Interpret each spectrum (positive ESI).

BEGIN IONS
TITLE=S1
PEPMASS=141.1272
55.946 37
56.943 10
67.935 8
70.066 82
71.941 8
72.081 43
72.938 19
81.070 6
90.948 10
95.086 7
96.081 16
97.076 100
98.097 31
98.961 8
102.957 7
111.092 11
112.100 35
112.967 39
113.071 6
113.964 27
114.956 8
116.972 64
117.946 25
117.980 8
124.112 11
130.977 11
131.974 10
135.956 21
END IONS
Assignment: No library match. No formula scored well. Fragments with one fitting formula: 111.092 C6H11N2+, 98.097 C6H12N+, 97.076 C5H9N2+, 96.081 C6H10N+, 95.086 C7H11+, 81.070 C6H9+, 72.081 C4H10N+, 70.066 C4H8N+. tR 14 s.

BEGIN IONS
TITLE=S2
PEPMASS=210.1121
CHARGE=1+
100.112 3
136.075 3
139.123 15
164.107 100 C10H14NO+
166.945 4
176.980 5
184.955 4
186.965 10
192.101 5
194.941 6
210.112 52 C11H16NO3+ precursor
END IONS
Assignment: Ion C11H16NO3+, likely [M+H]+ of C11H15NO3; structure open. tR 20 s.

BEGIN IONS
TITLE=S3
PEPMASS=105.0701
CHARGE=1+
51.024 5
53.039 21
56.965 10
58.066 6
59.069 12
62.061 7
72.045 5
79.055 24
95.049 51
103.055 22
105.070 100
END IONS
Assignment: The ion is C8H9+. tR 28 s.

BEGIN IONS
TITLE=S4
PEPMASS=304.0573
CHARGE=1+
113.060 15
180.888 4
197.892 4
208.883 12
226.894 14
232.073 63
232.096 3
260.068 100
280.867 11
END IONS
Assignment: Ion C16H11NNaO4+, likely [M+Na]+ of C16H11NO4; structure open. tR 29 s.

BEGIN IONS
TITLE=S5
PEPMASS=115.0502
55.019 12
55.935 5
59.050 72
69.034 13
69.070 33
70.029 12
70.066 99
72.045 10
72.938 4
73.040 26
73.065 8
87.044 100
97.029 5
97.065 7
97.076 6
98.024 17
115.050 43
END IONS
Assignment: Ion C4H7N2O2+, likely [M+H]+ of C4H6N2O2; structure open. tR 64 s.

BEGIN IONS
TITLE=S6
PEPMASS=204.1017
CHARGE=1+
59.931 3
60.045 17 C2H6NO+
84.045 2 C4H6NO+
84.960 2
92.962 5
116.952 10
118.977 2
126.055 2
134.962 5
136.987 4
138.055 2
150.967 4
162.967 2
168.978 2
176.107 55 C11H14NO+
180.955 6
180.978 4
181.011 4
204.102 100 C12H14NO2+ precursor
END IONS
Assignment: Ion formula probably C12H14NO2+. Another ion of the same compound would help confirm this. tR 79 s.

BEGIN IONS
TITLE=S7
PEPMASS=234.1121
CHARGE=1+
84.960 14
150.055 3
178.086 5 C10H12NO2+
184.957 3
185.956 4
188.107 6 C12H14NO+
195.941 6
206.081 86 C11H12NO3+
210.950 8
228.962 4
234.112 100 C13H16NO3+ precursor
END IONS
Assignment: Ion formula probably C13H16NO3+. tR 94 s.

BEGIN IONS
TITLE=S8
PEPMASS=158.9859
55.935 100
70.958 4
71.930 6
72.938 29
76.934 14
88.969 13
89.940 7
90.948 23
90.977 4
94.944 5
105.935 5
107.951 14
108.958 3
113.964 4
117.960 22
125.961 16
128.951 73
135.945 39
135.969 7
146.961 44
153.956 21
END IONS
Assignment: Likely inorganic or metal-containing ion. tR 118 s.

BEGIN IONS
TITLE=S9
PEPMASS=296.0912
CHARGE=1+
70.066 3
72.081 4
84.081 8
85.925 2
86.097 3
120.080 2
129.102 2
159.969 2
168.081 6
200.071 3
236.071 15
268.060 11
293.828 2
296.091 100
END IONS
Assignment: Ion formula probably C17H14NO4+. tR 121 s.

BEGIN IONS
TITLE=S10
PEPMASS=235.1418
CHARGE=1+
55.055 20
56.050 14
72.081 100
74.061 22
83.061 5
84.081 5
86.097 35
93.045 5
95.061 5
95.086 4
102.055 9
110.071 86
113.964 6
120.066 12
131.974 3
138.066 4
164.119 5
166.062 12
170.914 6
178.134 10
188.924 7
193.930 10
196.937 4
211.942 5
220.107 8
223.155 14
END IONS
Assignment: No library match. No formula scored well. Fragments with one fitting formula: 164.119 C9H14N3+, 120.066 C4H10NO3+, 102.055 C4H8NO2+, 95.061 C5H7N2+, 86.097 C5H12N+, 83.061 C4H7N2+, 74.061 C3H8NO+, 72.081 C4H10N+, 55.055 C4H7+. tR 124 s.

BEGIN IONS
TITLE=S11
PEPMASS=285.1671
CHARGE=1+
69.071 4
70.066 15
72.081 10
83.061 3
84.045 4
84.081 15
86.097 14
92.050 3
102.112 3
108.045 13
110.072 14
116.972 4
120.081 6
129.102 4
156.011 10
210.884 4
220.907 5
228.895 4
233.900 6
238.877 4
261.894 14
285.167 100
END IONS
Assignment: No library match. No formula scored well. Fragments with one fitting formula: 129.102 C6H13N2O+, 120.081 C8H10N+, 110.072 C5H8N3+, 108.045 C6H6NO+, 92.050 C6H6N+, 86.097 C5H12N+, 84.081 C5H10N+, 84.045 C4H6NO+, 83.061 C4H7N2+, 72.081 C4H10N+, 70.066 C4H8N+. tR 133 s.

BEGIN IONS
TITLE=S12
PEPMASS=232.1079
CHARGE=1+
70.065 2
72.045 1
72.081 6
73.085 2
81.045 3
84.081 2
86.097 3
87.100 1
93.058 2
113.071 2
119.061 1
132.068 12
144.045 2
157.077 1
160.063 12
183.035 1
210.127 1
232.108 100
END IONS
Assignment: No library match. Ranked ion formulas (unconfirmed): C12H14N3O2+ (score 0.53, explains 83%). The first would be C12H13N3O2 as [M+H]+. Assuming C12H14N3O2+: assigned ions: 157.077 C10H9N2+, 144.045 C9H6NO+, 119.061 C7H7N2+, 113.071 C5H9N2O+, 84.081 C5H10N+, 81.045 C4H5N2+, 72.081 C4H10N+, 72.045 C3H6NO+, 70.065 C4H8N+. Mass differences fit C2H5NO2 to 157.077. tR 134 s.

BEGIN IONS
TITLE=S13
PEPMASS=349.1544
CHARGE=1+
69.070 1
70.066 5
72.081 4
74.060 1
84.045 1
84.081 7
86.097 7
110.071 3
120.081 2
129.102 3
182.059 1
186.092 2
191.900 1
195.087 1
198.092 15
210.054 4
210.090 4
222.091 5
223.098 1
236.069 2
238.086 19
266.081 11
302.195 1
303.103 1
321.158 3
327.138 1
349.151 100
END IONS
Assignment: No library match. Ranked ion formulas (unconfirmed): C21H21N2O3+ (score 0.15, explains 64%). Fragments with one fitting formula: 120.081 C8H10N+, 110.071 C5H8N3+, 86.097 C5H12N+, 84.081 C5H10N+, 84.045 C4H6NO+, 74.060 C3H8NO+, 72.081 C4H10N+, 70.066 C4H8N+, 69.070 C5H9+. tR 135 s.

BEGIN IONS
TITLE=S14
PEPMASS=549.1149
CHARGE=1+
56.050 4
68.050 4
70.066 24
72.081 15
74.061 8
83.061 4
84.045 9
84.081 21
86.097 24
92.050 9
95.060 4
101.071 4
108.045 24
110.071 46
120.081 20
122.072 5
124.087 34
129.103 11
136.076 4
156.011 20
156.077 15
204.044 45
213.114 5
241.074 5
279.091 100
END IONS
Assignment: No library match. No formula scored well. Fragments with one fitting formula: 156.077 C6H10N3O2+, 129.103 C6H13N2O+, 124.087 C6H10N3+, 120.081 C8H10N+, 110.071 C5H8N3+, 108.045 C6H6NO+, 92.050 C6H6N+, 86.097 C5H12N+, 84.081 C5H10N+, 84.045 C4H6NO+, 74.061 C3H8NO+, 72.081 C4H10N+, 70.066 C4H8N+. tR 136 s.

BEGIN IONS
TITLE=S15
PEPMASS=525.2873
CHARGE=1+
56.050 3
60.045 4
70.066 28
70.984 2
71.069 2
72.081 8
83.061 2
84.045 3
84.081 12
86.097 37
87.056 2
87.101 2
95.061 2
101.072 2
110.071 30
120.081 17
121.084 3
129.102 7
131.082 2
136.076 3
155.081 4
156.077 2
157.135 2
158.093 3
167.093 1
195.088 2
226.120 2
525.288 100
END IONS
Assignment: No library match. No formula scored well. Fragments with one fitting formula: 158.093 C6H12N3O2+, 156.077 C6H10N3O2+, 136.076 C8H10NO+, 131.082 C5H11N2O2+, 129.102 C6H13N2O+, 120.081 C8H10N+, 110.071 C5H8N3+, 101.072 C4H9N2O+, 86.097 C5H12N+, 84.081 C5H10N+, 84.045 C4H6NO+, 83.061 C4H7N2+, 72.081 C4H10N+, 70.066 C4H8N+, 56.050 C3H6N+. tR 137 s.

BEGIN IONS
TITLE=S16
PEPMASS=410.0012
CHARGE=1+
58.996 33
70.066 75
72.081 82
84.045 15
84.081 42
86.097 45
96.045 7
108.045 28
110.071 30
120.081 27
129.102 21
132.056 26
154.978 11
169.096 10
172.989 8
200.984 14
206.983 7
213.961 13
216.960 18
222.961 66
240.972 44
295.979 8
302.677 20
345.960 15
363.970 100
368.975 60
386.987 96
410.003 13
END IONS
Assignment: Likely iron adduct ion: FeC18H14N2O4S+. tR 138 s.

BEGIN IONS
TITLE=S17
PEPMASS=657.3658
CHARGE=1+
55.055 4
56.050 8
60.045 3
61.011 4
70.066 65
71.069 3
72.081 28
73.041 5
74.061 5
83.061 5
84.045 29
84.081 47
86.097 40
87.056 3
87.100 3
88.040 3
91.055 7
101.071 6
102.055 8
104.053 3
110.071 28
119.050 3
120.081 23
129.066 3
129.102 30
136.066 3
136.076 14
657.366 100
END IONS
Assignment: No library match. No formula scored well. Fragments with one fitting formula: 136.076 C8H10NO+, 129.102 C6H13N2O+, 120.081 C8H10N+, 110.071 C5H8N3+, 102.055 C4H8NO2+, 101.071 C4H9N2O+, 91.055 C7H7+, 86.097 C5H12N+, 84.081 C5H10N+, 84.045 C4H6NO+, 83.061 C4H7N2+, 74.061 C3H8NO+, 72.081 C4H10N+, 70.066 C4H8N+, 56.050 C3H6N+, 55.055 C4H7+. tR 139 s.

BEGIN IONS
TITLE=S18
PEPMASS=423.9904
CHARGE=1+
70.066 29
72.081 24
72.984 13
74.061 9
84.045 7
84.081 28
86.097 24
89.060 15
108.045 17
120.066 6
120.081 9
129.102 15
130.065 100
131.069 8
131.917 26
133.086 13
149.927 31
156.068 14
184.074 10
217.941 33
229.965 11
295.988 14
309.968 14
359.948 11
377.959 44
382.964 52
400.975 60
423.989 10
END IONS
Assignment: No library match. No formula scored well. Fragments with one fitting formula: 133.086 C6H13O3+, 130.065 C9H8N+, 129.102 C6H13N2O+, 120.081 C8H10N+, 120.066 C4H10NO3+, 108.045 C6H6NO+, 89.060 C4H9O2+, 86.097 C5H12N+, 84.081 C5H10N+, 84.045 C4H6NO+, 74.061 C3H8NO+, 72.081 C4H10N+, 70.066 C4H8N+. tR 141 s.

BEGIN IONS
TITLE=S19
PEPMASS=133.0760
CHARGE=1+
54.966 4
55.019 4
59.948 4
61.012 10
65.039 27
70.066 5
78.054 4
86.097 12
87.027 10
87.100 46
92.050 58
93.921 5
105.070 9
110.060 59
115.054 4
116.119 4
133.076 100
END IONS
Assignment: The ion is C8H9N2+. tR 141 s.

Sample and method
Acquired on: Q Exactive Plus
Preparation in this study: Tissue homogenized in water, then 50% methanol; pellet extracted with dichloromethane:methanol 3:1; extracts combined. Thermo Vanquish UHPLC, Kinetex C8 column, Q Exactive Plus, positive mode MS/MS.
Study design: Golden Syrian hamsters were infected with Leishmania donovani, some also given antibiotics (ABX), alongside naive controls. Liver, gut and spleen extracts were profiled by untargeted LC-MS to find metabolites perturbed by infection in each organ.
Sample: run type: standard; method: C8 column, positive mode, Q Exactive Plus
Data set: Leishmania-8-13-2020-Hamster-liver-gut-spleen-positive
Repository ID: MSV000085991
